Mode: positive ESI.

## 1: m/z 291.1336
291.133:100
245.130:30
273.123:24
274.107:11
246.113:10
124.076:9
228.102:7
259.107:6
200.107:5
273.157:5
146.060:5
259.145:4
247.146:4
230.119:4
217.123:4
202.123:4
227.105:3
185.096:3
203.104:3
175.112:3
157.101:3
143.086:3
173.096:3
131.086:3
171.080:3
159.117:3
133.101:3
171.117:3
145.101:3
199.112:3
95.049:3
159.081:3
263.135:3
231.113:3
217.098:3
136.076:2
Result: Low-mass fragments fit 159.117 C12H15+, 143.086 C11H11+, 136.076 C8H10NO+, 131.086 C10H11+, 124.076 C7H10NO+, 95.049 C6H7O+. Observed at 237 s.

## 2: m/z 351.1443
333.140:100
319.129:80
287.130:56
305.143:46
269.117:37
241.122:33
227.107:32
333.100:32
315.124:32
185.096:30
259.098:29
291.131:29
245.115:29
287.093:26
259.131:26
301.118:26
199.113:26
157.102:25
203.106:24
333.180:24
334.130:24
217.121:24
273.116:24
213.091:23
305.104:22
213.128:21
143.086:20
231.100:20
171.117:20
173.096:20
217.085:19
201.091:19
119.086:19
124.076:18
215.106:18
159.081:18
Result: Low-mass fragments fit 143.086 C11H11+, 124.076 C7H10NO+, 119.086 C9H11+. Observed at 237 s.

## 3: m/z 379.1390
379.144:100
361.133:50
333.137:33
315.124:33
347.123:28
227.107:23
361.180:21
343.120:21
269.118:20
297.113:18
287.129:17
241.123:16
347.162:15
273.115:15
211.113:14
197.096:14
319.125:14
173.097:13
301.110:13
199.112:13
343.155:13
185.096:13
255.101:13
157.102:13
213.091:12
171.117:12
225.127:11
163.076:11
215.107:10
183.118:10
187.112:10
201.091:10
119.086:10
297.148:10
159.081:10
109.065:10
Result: Low-mass fragments fit 119.086 C9H11+, 109.065 C7H9O+. Observed at 238 s.

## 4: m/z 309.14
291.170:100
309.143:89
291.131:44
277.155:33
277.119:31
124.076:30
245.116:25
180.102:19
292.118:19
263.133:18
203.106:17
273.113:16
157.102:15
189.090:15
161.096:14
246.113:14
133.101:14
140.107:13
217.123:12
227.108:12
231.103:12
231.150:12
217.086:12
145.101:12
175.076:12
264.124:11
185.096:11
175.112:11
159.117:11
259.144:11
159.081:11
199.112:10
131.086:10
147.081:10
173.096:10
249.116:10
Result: Low-mass fragments fit 140.107 C8H14NO+, 131.086 C10H11+, 124.076 C7H10NO+. Observed at 240 s.

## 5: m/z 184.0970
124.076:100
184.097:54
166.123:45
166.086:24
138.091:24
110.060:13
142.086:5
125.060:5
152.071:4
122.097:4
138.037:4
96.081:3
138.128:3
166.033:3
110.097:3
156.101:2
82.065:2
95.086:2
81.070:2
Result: Low-mass fragments fit 142.086 C7H12NO2+, 138.091 C8H12NO+, 125.060 C7H9O2+, 124.076 C7H10NO+, 110.060 C6H8NO+. Observed at 240 s.

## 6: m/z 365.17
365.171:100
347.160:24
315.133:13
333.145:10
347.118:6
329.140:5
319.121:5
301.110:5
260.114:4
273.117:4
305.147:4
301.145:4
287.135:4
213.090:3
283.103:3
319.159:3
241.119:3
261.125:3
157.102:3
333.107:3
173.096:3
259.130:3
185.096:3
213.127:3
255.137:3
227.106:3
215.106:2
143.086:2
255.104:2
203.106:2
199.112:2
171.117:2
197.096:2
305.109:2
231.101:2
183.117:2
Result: Low-mass fragments fit 143.086 C11H11+. Observed at 241 s.

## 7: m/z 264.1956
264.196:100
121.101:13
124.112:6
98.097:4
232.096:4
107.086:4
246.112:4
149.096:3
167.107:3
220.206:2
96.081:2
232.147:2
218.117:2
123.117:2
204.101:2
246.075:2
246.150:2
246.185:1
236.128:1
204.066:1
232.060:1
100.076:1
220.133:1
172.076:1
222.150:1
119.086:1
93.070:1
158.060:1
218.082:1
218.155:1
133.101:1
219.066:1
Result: Low-mass fragments fit 149.096 C10H13O+, 124.112 C8H14N+, 123.117 C9H15+, 121.101 C9H13+, 119.086 C9H11+, 107.086 C8H11+, 100.076 C5H10NO+, 98.097 C6H12N+, 96.081 C6H10N+, 93.070 C7H9+. Observed at 241 s.

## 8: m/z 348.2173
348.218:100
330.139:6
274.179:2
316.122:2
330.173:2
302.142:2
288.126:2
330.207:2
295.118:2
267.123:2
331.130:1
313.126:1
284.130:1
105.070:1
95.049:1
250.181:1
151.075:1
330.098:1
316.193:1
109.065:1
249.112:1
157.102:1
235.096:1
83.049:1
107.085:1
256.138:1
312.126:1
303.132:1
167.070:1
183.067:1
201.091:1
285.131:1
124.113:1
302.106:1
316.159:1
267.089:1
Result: Low-mass fragments fit 124.113 C8H14N+, 109.065 C7H9O+, 107.085 C8H11+, 105.070 C8H9+, 95.049 C6H7O+, 83.049 C5H7O+. Observed at 242 s.

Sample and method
Source given for the study: environmental samples
Acquired on: Q Exactive
Preparation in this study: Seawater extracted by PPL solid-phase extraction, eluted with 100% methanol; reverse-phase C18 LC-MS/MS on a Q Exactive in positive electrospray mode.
Run details: latitude and longitude as deposited: 34.85 N, 121.49 W; method: C18 reverse phase, positive ESI, Q Exactive; extract: PPL solid-phase extraction, methanol elution; material: seawater dissolved organic matter
Title: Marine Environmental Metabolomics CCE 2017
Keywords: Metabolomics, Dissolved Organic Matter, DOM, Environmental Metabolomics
